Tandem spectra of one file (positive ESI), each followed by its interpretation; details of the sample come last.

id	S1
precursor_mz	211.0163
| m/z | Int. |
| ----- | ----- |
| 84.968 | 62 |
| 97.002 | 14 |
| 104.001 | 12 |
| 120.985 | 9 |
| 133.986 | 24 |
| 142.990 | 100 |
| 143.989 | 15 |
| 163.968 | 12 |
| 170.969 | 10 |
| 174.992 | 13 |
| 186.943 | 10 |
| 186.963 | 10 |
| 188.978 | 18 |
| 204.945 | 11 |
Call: Reads as inorganic or metal-containing ion. A better scan would help confirm this. (p = 0.78). Observed at 64 s.

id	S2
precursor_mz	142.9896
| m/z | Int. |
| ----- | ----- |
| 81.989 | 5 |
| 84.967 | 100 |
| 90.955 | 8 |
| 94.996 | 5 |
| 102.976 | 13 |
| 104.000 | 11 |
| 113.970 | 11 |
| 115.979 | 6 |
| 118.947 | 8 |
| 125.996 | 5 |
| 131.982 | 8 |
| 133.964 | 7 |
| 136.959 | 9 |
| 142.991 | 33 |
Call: Reads as inorganic or metal-containing ion. (p = 0.80). Observed at 69 s.

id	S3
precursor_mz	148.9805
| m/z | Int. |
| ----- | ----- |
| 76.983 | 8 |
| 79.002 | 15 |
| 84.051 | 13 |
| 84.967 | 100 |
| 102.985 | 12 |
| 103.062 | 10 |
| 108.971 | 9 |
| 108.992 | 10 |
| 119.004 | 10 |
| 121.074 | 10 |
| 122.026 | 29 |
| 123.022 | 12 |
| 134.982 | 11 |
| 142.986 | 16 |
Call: Reads as inorganic or metal-containing ion. A better scan would help confirm this. (p = 0.77). Observed at 62 s.

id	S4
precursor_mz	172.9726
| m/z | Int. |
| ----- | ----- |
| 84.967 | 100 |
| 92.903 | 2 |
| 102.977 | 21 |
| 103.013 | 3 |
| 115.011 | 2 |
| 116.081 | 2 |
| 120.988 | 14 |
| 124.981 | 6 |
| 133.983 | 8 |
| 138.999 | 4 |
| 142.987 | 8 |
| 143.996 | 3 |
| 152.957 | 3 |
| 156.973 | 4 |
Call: Reads as inorganic or metal-containing ion. (p = 0.80). Observed at 67 s.

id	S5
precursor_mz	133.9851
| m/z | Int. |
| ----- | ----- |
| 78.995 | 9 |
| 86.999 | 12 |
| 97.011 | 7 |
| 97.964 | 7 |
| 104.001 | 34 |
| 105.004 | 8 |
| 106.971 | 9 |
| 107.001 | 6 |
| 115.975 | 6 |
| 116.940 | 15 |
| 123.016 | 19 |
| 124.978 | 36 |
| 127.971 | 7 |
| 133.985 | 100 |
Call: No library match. No confident formula. Mass differences fit H2O to 115.975, 2 H2O to 97.964. Observed at 69 s.

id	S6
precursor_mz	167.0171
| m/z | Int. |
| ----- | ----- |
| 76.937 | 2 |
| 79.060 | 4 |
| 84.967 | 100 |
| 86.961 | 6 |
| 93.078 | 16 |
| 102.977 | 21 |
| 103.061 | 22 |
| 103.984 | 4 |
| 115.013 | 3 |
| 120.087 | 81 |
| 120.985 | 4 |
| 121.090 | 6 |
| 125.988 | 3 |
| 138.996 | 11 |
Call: Reads as inorganic or metal-containing ion. A better scan would help confirm this. (p = 0.64). Observed at 68 s.

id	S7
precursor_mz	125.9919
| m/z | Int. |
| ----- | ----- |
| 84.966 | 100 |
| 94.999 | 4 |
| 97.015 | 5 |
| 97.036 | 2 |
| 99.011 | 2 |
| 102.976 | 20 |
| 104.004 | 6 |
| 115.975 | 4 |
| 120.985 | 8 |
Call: Reads as inorganic or metal-containing ion. (p = 0.80). Observed at 71 s.

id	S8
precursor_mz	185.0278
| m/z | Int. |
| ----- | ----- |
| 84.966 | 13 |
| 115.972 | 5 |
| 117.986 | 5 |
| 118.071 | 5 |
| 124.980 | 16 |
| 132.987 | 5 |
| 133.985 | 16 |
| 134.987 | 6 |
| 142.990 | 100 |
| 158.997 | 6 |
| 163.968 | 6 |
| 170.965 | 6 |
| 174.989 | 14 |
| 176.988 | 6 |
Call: Reads as inorganic or metal-containing ion. (p = 0.80). Observed at 65 s.

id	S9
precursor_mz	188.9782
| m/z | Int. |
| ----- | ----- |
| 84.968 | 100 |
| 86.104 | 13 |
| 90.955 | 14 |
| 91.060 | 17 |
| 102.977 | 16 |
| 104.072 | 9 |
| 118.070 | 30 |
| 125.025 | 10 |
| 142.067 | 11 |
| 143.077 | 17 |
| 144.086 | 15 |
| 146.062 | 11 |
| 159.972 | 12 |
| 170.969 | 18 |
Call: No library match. No confident formula. Mass differences fit H2O to 170.969. Observed at 58 s.

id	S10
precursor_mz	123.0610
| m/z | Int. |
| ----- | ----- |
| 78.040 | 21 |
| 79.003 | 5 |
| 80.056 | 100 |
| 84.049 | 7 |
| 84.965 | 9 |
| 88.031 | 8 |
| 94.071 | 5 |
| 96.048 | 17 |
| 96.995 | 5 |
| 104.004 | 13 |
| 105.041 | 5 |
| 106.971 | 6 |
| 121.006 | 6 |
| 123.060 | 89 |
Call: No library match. No confident formula. Mass differences fit HNCO to 80.056, CH3NO to 78.040. Observed at 62 s.

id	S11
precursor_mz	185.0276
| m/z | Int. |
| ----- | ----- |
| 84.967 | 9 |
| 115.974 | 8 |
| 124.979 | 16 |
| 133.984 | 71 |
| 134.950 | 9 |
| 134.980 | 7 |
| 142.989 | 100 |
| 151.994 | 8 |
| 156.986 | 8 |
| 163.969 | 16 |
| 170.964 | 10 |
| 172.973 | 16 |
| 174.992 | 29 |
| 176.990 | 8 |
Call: Reads as inorganic or metal-containing ion. (p = 0.80). Observed at 59 s.

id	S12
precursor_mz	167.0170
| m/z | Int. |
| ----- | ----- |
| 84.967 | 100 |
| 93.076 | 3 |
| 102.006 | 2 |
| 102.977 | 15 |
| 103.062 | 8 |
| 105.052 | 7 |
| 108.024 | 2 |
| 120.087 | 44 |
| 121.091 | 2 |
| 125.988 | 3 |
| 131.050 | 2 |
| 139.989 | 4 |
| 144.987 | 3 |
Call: Reads as inorganic or metal-containing ion. A better scan would help confirm this. (p = 0.64). Observed at 69 s.

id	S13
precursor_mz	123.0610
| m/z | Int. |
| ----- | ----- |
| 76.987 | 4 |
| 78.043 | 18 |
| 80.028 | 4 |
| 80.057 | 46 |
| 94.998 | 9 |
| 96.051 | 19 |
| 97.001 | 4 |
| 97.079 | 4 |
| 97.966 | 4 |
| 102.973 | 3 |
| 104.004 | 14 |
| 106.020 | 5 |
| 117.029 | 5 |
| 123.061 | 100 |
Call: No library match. No confident formula. Mass differences fit HCN to 96.051, HNCO to 80.057. Observed at 64 s.

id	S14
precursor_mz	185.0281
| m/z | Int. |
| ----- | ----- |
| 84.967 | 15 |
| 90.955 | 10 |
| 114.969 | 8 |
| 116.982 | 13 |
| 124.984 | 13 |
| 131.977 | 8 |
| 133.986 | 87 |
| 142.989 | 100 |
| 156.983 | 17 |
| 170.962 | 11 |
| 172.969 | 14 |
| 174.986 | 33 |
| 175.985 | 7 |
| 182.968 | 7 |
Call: Reads as inorganic or metal-containing ion. (p = 0.80). Observed at 64 s.

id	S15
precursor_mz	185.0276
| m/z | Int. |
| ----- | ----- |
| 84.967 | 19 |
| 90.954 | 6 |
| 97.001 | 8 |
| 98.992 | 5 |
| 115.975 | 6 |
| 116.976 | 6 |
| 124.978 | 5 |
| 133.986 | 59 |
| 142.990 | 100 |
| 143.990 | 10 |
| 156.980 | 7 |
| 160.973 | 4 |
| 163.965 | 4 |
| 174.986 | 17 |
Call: Reads as inorganic or metal-containing ion. (p = 0.80). Observed at 66 s.

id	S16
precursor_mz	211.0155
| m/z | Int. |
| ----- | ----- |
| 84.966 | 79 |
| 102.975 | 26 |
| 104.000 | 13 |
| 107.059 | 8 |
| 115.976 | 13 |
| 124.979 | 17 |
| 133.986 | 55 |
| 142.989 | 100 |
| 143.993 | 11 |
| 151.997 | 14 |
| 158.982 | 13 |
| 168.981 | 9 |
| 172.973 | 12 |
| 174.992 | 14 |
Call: Reads as inorganic or metal-containing ion. (p = 0.80). Observed at 72 s.

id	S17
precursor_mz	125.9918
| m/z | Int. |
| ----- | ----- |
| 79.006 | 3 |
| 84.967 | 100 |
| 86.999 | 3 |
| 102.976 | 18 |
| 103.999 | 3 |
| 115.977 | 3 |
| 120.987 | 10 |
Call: Reads as inorganic or metal-containing ion. (p = 0.80). Observed at 70 s.

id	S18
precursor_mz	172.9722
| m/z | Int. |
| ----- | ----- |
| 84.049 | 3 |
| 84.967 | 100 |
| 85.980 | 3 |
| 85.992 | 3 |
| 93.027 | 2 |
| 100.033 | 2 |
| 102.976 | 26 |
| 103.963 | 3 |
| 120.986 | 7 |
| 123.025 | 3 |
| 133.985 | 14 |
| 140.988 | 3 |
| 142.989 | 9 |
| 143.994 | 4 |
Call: Reads as inorganic or metal-containing ion. (p = 0.80). Observed at 61 s.

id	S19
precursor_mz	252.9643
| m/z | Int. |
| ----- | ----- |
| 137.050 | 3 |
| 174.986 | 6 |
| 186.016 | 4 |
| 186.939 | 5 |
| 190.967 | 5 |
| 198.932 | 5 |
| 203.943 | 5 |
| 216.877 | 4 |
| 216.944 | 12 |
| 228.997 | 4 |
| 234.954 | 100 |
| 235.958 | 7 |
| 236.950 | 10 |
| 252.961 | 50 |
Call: Reads as inorganic or metal-containing ion. (p = 0.80). Observed at 56 s.

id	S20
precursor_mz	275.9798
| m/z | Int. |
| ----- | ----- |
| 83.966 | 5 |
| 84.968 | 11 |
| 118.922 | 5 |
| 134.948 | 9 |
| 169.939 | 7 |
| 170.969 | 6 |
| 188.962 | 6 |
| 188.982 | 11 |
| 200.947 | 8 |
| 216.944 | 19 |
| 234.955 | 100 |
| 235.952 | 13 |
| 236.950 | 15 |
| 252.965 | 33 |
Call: Reads as inorganic or metal-containing ion. A better scan would help confirm this. (p = 0.52). Observed at 56 s.

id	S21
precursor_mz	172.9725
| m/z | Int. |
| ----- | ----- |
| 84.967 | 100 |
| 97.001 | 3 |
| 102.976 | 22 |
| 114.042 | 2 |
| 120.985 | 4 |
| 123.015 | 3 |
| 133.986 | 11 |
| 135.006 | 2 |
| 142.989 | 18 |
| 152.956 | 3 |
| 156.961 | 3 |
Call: Reads as inorganic or metal-containing ion. (p = 0.80). Observed at 68 s.

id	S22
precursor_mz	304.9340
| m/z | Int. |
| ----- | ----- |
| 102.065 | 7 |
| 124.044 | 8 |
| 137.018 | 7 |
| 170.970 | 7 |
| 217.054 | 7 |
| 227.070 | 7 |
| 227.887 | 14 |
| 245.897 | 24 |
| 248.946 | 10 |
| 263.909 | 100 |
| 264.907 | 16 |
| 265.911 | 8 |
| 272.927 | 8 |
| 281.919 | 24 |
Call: Reads as inorganic or metal-containing ion. A better scan would help confirm this. (p = 0.78). Observed at 72 s.

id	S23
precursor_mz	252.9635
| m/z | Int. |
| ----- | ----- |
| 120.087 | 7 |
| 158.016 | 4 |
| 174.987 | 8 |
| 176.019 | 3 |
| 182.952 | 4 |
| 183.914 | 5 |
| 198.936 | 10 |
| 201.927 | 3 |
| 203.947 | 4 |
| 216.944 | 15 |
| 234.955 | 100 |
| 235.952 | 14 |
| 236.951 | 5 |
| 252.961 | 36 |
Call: Reads as inorganic or metal-containing ion. (p = 0.80). Observed at 57 s.

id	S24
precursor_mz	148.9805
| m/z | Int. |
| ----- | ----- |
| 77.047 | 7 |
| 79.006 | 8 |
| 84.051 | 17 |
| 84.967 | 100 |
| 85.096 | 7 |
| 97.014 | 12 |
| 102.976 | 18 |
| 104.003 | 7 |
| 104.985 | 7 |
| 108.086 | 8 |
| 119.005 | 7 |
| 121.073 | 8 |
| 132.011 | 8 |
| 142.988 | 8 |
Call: Reads as inorganic or metal-containing ion. A better scan would help confirm this. (p = 0.77). Observed at 55 s.

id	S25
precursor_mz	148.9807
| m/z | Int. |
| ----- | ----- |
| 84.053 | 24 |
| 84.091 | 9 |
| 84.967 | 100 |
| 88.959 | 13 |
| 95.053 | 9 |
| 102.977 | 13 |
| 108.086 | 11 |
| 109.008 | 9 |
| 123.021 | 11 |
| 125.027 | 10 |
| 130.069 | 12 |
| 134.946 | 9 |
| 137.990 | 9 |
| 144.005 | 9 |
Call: Reads as inorganic or metal-containing ion. A better scan would help confirm this. (p = 0.78). Observed at 59 s.

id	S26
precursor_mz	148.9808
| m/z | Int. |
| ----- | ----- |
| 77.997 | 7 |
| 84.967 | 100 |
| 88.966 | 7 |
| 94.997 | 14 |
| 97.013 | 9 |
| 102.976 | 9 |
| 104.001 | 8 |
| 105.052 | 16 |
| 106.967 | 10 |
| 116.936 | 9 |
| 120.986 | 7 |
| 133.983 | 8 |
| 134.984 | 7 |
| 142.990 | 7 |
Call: Reads as inorganic or metal-containing ion. A better scan would help confirm this. (p = 0.78). Observed at 58 s.

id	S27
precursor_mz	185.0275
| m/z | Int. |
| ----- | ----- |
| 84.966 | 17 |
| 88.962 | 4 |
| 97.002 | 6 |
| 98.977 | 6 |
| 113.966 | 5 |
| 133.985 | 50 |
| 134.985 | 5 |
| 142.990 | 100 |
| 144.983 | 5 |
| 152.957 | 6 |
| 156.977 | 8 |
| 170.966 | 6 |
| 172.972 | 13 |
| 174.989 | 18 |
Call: Reads as inorganic or metal-containing ion. (p = 0.80). Observed at 67 s.

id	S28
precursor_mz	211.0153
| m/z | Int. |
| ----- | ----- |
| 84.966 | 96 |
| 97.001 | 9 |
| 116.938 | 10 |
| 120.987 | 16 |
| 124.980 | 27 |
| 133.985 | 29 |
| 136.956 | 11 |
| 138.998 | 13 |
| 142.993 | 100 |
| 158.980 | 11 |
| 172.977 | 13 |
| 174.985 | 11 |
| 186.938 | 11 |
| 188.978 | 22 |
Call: Reads as inorganic or metal-containing ion. A better scan would help confirm this. (p = 0.78). Observed at 71 s.

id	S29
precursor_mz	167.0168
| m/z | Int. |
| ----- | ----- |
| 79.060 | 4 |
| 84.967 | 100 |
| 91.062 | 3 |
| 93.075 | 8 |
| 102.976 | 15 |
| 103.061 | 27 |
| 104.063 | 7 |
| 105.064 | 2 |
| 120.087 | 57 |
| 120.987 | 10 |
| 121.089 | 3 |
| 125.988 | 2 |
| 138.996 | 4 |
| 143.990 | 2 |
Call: Reads as inorganic or metal-containing ion. A better scan would help confirm this. (p = 0.68). Observed at 67 s.

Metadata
Organism or sample type: Mus musculus
Instrument: impact
Run details: time: 8 weeks post-infection; material: ear tissue, lesion site or matched center; extract: aqueous (50% methanol); treatment: uninfected control
Dataset: Leishmania major ear infection Apr 2017
